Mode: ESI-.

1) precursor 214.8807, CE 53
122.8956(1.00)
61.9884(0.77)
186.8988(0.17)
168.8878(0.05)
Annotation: Reads as inorganic or metal-containing ion. Elutes at 22.8 min.

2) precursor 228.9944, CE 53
68.9959(1.00) CF3-
112.9870(0.27)
182.9895(0.07) C3HF6O2-
Annotation: Tentative composition C4H3F6O4-. Elutes at 22.9 min.

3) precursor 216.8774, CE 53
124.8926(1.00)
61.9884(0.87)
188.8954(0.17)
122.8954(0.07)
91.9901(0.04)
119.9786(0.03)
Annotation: Reads as inorganic or metal-containing ion. Elutes at 22.9 min.

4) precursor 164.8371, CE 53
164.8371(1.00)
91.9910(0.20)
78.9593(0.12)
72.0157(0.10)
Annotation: Reads as inorganic or metal-containing ion. A better scan would help confirm this. Elutes at 22.9 min.

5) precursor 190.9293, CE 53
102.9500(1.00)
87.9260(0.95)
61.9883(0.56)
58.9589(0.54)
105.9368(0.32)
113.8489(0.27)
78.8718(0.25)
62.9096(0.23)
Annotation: Reads as inorganic or metal-containing ion. Elutes at 22.9 min.

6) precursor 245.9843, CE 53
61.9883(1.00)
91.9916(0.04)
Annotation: Tentative formulas, best first: C4H9NO7PS- (score 0.22, explains 62%). Elutes at 22.9 min.

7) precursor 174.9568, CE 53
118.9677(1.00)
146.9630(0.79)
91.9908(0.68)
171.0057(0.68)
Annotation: Reads as inorganic or metal-containing ion. A better scan would help confirm this. Elutes at 22.9 min.

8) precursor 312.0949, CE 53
134.0490(1.00) C7H6N2O-•
107.0377(0.50) C6H5NO-•
91.9891(0.34)
91.9941(0.32)
Annotation: [M+HCOO]- of C10H13N5O4; best candidate, uncertain: Adenosine, Nc1ncnc2c1ncn2C1OC(CO)C(O)C1O. Elutes at 22.9 min.
Ranked candidates for C10H13N5O4 [M+HCOO]-: Adenosine, Nc1ncnc2c1ncn2C1OC(CO)C(O)C1O 0.68; none of these 0.32

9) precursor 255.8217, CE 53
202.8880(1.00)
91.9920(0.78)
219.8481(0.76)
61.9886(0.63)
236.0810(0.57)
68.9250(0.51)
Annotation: Reads as inorganic or metal-containing ion. A better scan would help confirm this. Elutes at 22.9 min.

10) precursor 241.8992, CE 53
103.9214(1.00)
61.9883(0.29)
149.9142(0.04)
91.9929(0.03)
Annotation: Reads as inorganic or metal-containing ion. A better scan would help confirm this. Elutes at 23.0 min.

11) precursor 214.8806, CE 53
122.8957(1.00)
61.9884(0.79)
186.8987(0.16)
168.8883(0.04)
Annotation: Reads as inorganic or metal-containing ion. Elutes at 23.2 min.

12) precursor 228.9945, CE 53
68.9959(1.00) CF3-
69.9993(0.36)
91.9907(0.22)
112.9870(0.21)
113.9908(0.16)
126.9641(0.09)
129.1694(0.08)
Annotation: Tentative composition C4H3F6O4-. A better scan would help confirm this. Elutes at 23.2 min.

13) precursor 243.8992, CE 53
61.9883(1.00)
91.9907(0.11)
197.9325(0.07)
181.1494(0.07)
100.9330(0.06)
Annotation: Reads as inorganic or metal-containing ion. A better scan would help confirm this. Elutes at 23.2 min.

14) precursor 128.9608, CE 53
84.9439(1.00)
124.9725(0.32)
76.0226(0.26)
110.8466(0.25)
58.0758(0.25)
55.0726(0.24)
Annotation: Reads as inorganic or metal-containing ion. A better scan would help confirm this. The spectrum may be mixed. Elutes at 23.2 min.

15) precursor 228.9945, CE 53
68.9958(1.00) CF3-
112.9871(0.27)
182.9896(0.08) C3HF6O2-
Annotation: Tentative composition C4H3F6O4-. Elutes at 23.2 min.

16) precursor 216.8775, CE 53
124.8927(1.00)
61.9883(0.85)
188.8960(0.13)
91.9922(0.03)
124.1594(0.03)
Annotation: Reads as inorganic or metal-containing ion. Elutes at 23.2 min.

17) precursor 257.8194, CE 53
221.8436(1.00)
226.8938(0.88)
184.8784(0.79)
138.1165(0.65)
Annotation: Reads as inorganic or metal-containing ion. Elutes at 23.2 min.

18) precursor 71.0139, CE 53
71.0140(1.00) C3H3O2- (precursor)
53.0031(0.15) C3HO-
63.2442(0.11)
Annotation: Ion formula C3H3O2-; adduct and structure open. This ion alone may not settle the call. Elutes at 23.3 min.

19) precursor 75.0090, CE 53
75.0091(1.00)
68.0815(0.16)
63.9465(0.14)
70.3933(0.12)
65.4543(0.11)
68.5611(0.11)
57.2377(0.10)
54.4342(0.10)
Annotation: Ion formula C2H3O3-; adduct and structure open. A better scan would help confirm this. Elutes at 23.3 min.

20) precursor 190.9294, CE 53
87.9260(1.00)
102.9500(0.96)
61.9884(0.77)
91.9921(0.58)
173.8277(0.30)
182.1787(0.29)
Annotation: Reads as inorganic or metal-containing ion. A better scan would help confirm this. Elutes at 23.3 min.

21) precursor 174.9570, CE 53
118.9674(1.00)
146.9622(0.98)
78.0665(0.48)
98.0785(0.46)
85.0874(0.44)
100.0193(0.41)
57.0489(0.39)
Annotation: Reads as inorganic or metal-containing ion. A better scan would help confirm this. Elutes at 23.3 min.

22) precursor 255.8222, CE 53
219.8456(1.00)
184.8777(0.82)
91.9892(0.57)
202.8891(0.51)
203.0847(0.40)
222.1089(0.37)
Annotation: Reads as inorganic or metal-containing ion. Elutes at 23.3 min.

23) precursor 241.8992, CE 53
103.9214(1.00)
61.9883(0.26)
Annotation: Reads as inorganic or metal-containing ion. Elutes at 23.4 min.

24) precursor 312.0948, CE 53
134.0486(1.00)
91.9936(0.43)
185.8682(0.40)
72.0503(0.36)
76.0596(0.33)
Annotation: [M+HCOO]- of C10H13N5O4; a weak lead is Adenosine, Nc1ncnc2c1ncn2C1OC(CO)C(O)C1O or something close to it. Much of the strong signal is not assigned to this ion. Elutes at 23.4 min.

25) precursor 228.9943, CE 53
68.9959(1.00) CF3-
112.9871(0.25)
182.9895(0.06) C3HF6O2-
Annotation: Tentative composition C4H3F6O4-. Elutes at 23.6 min.

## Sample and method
MS platform: Thermo Q Exactive Orbitrap
Study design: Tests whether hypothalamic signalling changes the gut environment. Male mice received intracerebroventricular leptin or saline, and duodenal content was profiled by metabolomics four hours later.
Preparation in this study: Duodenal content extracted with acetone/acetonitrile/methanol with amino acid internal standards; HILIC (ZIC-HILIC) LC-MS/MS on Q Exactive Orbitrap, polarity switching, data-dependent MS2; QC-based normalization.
Run type: pooled QC
Run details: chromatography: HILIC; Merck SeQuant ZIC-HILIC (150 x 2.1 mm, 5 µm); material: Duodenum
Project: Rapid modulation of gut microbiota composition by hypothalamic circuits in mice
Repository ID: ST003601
